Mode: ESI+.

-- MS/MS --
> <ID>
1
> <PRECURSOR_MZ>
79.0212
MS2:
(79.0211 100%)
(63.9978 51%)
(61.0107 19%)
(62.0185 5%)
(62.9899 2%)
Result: Dimethyl sulfoxide, C[S+](C)[O-]; C2H6OS, [M+H]+. No standard was run. Estimated probability 0.90. It comes off at 12.9 min.
Chance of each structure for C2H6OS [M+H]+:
- Dimethyl sulfoxide, C[S+](C)[O-], p=90%
- not listed, p=10%
Peak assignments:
- 61.0107 = C2H5S+
- 79.0211 = C2H7OS+ (precursor)

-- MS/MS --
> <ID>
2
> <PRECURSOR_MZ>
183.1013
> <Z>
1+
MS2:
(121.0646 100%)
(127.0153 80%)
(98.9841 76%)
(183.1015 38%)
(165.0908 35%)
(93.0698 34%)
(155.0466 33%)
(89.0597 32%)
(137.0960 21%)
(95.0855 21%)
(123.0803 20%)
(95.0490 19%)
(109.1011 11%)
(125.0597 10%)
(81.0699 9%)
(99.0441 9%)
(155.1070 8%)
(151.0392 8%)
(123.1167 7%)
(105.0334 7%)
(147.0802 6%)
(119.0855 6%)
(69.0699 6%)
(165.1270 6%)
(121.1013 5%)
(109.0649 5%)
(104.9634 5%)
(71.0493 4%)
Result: Ion C10H15O3+, likely [M+H]+ of C10H14O3; structure open. Estimated probability 0.81. It comes off at 13.0 min.
Peak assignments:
- 69.0699 = C5H9+
- 71.0493 = C4H7O+
- 81.0699 = C6H9+
- 89.0597 = C4H9O2+
- 93.0698 = C7H9+
- 95.0490 = C6H7O+
- 95.0855 = C7H11+
- 99.0441 = C5H7O2+
- 105.0334 = C7H5O+
- 109.0649 = C7H9O+
- 109.1011 = C8H13+
- 119.0855 = C9H11+
- 121.0646 = C8H9O+
- 121.1013 = C9H13+
- 123.0803 = C8H11O+
- 125.0597 = C7H9O2+
- 137.0960 = C9H13O+
- 147.0802 = C10H11O+
- 155.1070 = C9H15O2+
- 165.0908 = C10H13O2+
- 183.1015 = C10H15O3+ (precursor)

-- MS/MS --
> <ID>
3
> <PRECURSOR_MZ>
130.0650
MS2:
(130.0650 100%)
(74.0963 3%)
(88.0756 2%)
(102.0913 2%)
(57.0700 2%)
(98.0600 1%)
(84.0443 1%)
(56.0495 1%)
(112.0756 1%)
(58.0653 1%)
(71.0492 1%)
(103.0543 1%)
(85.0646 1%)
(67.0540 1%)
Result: Tentative composition C9H8N+. The call may need more than this one scan. It comes off at 13.0 min.

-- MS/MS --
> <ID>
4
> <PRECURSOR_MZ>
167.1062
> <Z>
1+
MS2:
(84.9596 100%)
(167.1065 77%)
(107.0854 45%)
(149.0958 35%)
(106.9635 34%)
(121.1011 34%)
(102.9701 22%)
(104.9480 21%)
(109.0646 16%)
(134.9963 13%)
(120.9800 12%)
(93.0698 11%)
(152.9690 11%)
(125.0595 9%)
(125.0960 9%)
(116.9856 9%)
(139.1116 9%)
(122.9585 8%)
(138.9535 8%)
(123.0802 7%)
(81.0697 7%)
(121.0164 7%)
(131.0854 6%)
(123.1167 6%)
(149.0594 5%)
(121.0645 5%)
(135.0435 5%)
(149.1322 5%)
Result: Ion formula C10H15O2+; adduct and structure open. A better scan would help confirm this. It comes off at 12.9 min.

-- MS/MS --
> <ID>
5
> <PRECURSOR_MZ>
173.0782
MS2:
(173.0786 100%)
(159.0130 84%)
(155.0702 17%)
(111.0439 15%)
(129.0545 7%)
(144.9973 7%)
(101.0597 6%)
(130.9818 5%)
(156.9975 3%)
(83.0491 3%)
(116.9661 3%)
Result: Tentative composition C6H14NaO4+. The call may need more than this one scan. It comes off at 13.0 min.

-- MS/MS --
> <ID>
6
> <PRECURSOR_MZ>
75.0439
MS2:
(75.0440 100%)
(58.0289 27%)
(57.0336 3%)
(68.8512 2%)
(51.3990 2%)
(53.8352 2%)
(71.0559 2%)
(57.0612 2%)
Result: Ion C3H7O2+, likely [M+H]+ of C3H6O2; structure open. It comes off at 12.9 min.

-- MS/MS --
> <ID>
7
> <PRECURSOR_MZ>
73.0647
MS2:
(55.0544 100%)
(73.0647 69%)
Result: Ion C4H9O+, likely [M+H]+ of C4H8O; structure open. Estimated probability 0.95. It comes off at 12.9 min.
Chance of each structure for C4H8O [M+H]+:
- Butanone, CCC(C)=O, p=47%
- 2-methylpropanal, CC(C)C=O, p=11%
- not listed, p=42%
Peak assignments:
- 55.0544 = C4H7+
- 73.0647 = C4H9O+ (precursor)

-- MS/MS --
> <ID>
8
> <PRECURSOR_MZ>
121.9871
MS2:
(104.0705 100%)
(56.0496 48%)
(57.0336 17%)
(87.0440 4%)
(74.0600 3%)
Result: Not annotated. It comes off at 12.9 min.

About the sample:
MS platform: Q Exactive HF
Extract: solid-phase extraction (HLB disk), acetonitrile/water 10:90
Material: river surface water
Method: LC-HRMS Q Exactive HF, positive mode
Setting: river, Luxembourg monitoring
Study: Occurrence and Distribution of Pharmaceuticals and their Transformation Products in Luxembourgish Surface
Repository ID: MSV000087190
